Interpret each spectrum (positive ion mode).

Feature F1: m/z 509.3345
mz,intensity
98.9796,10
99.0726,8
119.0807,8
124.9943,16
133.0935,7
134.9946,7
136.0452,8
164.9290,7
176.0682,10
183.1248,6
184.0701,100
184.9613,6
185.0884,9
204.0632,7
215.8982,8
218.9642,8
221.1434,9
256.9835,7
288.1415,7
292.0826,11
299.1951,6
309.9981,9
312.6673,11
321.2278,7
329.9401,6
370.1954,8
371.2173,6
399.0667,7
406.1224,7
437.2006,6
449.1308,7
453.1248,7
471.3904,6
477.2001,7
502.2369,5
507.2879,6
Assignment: Tentative composition C24H50N2O7P+. This scan alone may not settle the call. RT = 376 s

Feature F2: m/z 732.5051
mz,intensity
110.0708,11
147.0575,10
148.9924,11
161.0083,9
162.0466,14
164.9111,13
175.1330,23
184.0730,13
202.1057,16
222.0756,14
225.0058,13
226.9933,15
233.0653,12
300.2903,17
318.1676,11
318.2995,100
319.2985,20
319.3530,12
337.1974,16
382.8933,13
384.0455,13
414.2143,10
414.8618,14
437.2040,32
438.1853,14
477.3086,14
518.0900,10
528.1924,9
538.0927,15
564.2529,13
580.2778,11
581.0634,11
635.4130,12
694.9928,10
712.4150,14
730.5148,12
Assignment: Tentative formulas, best first: C42H70NO9+, score 0.12. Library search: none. RT = 376 s

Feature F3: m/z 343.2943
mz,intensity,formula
84.0701,6,
88.0720,7,
89.0505,4,
91.0482,8,
93.0624,6,
95.0790,5,
102.0832,8,
109.0958,11,
133.9689,5,
137.1328,8,C10H17+
137.9604,4,
145.0685,7,
155.0042,6,
162.0722,6,
163.0252,6,
163.0759,7,C10H11O2+
165.1615,5,
175.0228,5,
183.1727,8,C12H23O+
211.0338,7,
239.7961,6,
240.2310,100,C15H30NO+
241.2346,20,
274.1342,5,
275.0599,8,
Assignment: Tentative composition C19H39N2O3+. Estimated probability 0.90. RT = 326 s

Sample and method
Study organism: Homo sapiens
Acquired on: maXis
Preparation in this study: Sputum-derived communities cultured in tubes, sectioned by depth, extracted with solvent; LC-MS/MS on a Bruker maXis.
This injection: material: sputum culture section; treatment: tobramycin
Dataset: 3D WinCF Tubes
